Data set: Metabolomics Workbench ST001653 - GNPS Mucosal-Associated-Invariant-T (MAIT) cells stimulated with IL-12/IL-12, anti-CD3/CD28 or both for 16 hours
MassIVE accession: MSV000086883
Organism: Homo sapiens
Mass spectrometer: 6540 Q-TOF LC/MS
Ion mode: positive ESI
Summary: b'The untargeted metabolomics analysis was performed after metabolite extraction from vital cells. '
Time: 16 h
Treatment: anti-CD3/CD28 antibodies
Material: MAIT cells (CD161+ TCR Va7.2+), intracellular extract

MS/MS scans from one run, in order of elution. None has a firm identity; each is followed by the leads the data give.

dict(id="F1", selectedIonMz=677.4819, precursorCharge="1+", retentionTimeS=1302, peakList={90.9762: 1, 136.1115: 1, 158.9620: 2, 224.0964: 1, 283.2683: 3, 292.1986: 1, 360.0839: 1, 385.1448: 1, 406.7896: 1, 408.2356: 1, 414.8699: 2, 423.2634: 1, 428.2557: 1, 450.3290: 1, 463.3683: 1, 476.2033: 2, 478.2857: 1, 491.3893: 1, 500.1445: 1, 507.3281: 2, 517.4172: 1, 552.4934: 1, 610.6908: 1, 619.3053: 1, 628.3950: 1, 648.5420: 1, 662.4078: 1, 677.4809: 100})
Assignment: Ion formula probably C34H70NaO11+. Another ion of the same compound would help confirm this.

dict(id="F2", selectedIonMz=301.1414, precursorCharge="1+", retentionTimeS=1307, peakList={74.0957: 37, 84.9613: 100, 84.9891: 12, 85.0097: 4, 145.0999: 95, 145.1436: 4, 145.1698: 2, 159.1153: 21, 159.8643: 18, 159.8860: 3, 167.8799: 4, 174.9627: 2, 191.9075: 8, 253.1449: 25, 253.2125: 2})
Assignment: Ion formula probably C16H22NaO4+. A better scan would help confirm this.

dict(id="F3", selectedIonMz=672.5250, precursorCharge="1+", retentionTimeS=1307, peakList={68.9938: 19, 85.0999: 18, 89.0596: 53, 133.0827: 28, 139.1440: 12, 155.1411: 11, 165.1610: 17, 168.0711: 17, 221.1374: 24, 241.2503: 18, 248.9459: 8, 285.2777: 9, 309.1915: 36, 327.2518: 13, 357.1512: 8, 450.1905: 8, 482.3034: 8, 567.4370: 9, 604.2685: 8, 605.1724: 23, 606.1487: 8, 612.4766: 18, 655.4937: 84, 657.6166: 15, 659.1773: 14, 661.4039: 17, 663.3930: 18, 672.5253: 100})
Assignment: Ion formula probably C34H74NO11+.

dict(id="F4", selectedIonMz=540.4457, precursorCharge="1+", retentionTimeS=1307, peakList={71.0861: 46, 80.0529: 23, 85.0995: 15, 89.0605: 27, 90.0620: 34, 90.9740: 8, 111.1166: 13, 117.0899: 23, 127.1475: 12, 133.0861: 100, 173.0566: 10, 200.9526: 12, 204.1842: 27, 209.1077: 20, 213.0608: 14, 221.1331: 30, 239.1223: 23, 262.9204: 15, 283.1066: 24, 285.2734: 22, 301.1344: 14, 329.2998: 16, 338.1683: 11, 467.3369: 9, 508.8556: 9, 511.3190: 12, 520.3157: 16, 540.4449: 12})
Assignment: C28H62NO8+; most likely C28H58O8 as [M+NH4]+. No structure assigned.

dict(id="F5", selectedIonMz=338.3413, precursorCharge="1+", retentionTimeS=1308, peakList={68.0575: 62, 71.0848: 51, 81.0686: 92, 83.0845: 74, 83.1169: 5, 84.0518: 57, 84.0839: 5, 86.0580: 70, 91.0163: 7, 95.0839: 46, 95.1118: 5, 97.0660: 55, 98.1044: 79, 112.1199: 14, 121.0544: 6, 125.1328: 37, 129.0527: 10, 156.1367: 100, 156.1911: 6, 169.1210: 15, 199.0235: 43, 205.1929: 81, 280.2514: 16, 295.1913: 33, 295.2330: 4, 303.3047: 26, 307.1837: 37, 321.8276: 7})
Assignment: Ion formula probably C22H44NO+. Much of the strong signal is not assigned to this ion.

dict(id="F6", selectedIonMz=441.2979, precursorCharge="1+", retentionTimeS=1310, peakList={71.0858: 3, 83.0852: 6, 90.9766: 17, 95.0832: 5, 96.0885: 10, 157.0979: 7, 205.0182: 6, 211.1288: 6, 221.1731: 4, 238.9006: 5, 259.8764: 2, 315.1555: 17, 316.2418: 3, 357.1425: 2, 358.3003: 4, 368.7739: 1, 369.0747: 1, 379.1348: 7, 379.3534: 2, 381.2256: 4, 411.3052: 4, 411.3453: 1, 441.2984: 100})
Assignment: Ion formula probably C26H42NaO4+.

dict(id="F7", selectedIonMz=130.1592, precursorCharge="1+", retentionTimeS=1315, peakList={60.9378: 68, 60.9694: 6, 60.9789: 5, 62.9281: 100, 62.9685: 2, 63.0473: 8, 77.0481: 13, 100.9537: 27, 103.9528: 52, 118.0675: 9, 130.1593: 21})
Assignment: Ion formula probably C8H20N+. Much of the strong signal is not assigned to this ion.

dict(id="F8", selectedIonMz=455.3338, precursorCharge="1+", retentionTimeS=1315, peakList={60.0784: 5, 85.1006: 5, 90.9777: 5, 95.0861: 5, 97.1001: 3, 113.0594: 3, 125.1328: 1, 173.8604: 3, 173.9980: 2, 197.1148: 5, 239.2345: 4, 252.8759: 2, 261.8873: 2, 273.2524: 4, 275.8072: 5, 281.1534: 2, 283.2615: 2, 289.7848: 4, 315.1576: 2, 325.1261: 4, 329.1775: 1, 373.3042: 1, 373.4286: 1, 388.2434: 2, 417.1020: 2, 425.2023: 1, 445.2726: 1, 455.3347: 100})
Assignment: Fragments with one fitting formula: 125.1328 C9H17+, 95.0861 C7H11+, 85.1006 C6H13+. No formula scored well. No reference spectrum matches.

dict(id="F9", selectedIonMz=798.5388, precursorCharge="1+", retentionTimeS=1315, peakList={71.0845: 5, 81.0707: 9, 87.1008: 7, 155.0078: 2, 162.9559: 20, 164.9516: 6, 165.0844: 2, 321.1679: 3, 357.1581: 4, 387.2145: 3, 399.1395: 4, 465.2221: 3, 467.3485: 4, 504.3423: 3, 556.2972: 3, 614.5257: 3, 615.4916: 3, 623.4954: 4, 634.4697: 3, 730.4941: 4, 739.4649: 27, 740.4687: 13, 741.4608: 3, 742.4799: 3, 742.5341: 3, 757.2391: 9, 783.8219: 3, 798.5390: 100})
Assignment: Likely the lipid PC 34:1 (C42H82NO8P, [M+K]+). A better scan would help confirm this. Confidence 0.77.
Fragment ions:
798.5390 precursor
742.4799 C38H74KNO8P+ (C4H8 lost)
739.4649 C39H73KO8P+ (C3H9N lost)
730.4941 C41H74KNO5P+ (CH8O3 lost)
634.4697 C36H70KNO3P+
357.1581 C16H31KO4P+
321.1679 C18H25O5+
162.9559 C2H5KO4P+
81.0707 C6H9+
71.0845 C5H11+

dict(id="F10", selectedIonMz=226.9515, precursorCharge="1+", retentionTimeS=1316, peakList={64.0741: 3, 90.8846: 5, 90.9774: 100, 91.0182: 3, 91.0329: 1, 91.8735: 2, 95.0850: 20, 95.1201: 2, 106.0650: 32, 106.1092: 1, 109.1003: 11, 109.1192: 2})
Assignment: Probably not a sample metabolite as such: salt cluster ion, C3HO4F3Na3+. Confidence 0.97.

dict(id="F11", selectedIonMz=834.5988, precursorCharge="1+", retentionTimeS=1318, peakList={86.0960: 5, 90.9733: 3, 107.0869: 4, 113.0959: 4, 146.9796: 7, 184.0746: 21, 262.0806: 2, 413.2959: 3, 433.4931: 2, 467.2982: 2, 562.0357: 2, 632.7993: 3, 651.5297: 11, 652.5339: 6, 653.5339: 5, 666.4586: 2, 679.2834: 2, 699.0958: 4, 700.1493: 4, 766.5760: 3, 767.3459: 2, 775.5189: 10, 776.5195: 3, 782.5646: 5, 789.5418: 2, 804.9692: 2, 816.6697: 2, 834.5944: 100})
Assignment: Likely the lipid PC 40:6 (C48H84NO8P, [M+H]+). Confidence 0.75.
Fragment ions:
834.5944 precursor
789.5418 C46H78O8P+ (C2H7N lost)
782.5646 C44H81NO8P+ (C4H4 lost)
766.5760 C44H81NO7P+ (C4H4O lost)
666.4586 C38H67O7P+•
184.0746 C12H10NO+
113.0959 C7H13O+
86.0960 C5H12N+

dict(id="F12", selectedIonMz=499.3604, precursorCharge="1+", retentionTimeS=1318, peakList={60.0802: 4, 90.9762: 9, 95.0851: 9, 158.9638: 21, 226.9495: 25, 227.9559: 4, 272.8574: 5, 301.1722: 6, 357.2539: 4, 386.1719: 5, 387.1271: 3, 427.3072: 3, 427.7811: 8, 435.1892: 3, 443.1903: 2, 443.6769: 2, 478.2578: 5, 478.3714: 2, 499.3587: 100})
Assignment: Fragments with one fitting formula: 95.0851 C7H11+, 60.0802 C3H10N+. No formula scored well. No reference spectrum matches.

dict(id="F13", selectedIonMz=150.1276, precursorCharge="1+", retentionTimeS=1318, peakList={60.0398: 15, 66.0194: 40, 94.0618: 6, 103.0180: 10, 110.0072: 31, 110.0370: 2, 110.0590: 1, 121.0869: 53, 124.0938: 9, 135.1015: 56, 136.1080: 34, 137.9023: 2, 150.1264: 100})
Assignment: The ion is C10H16N+. Much of the strong signal is not assigned to this ion.

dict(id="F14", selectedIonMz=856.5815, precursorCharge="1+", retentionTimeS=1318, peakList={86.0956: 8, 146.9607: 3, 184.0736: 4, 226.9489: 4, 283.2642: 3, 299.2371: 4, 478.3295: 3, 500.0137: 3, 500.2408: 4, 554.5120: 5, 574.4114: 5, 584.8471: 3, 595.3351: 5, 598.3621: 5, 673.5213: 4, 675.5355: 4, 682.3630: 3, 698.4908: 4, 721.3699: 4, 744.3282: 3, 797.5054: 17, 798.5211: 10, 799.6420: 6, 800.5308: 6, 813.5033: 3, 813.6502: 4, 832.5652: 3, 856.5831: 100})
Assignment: Likely the lipid PC 40:6 (C48H84NO8P, [M+Na]+). Confidence 0.72.
Fragment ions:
856.5831 precursor
798.5211 C45H76NaO8P+•
797.5054 C45H75NaO8P+ (C3H9N lost)
673.5213 C45H69O4+
598.3621 C33H54NNaO5P+
595.3351 C30H53NaO8P+
554.5120 C34H68NO4+
299.2371 C21H31O+
283.2642 C18H35O2+
86.0956 C5H12N+

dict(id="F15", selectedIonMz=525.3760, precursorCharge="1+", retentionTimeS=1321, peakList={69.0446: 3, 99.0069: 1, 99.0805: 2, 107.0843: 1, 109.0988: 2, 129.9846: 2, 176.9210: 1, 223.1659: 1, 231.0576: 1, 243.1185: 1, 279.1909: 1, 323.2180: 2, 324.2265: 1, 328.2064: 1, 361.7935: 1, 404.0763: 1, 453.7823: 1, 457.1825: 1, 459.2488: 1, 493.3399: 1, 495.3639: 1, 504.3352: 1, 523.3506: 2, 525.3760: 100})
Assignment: Losses from the precursor: CH2O to 495.3639. Fragments with one fitting formula: 99.0805 C6H11O+, 99.0069 C4H3O3+, 69.0446 C3H5N2+. No formula scored well. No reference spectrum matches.

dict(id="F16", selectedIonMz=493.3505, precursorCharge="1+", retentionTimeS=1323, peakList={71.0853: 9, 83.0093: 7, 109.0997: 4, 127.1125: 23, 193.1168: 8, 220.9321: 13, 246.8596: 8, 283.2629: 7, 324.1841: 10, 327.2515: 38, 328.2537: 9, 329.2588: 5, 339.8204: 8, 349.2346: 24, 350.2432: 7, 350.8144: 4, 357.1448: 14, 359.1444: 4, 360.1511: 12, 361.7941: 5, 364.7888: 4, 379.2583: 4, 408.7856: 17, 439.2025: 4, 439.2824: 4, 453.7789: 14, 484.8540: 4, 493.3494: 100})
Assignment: Ion formula probably C27H50NaO6+.

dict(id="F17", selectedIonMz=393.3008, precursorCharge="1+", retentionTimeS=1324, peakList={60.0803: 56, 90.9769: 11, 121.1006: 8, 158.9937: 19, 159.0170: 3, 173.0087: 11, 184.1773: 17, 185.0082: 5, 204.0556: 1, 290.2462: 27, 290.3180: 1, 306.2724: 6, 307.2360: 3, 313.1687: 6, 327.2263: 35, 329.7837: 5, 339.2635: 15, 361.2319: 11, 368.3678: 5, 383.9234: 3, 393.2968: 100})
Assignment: Fragments with one fitting formula: 173.0087 C6H5O6+, 121.1006 C9H13+, 60.0803 C3H10N+. No formula scored well. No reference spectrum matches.

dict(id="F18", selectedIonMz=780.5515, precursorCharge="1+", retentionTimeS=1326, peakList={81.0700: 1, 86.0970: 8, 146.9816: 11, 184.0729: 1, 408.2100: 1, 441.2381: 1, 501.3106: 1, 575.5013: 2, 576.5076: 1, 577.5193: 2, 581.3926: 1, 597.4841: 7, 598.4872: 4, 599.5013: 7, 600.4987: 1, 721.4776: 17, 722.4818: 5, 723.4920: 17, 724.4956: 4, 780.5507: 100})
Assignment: C42H80NNaO8P+; most likely C42H80NO8P as [M+Na]+. No structure assigned. Confidence 0.72.
Fragment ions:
780.5507 precursor
723.4920 C39H73NaO8P+ (C3H7N lost)
721.4776 C39H71NaO8P+ (C3H9N lost)
581.3926 C31H59NaO6P+
146.9816 C2H5NaO4P+
86.0970 C5H12N+
81.0700 C6H9+

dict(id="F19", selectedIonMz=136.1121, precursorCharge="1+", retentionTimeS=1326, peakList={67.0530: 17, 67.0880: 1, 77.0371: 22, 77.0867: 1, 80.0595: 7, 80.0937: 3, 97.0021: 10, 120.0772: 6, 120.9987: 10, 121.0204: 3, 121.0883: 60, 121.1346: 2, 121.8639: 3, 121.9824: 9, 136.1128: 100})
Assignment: The ion is C9H14N+. A better scan would help confirm this.
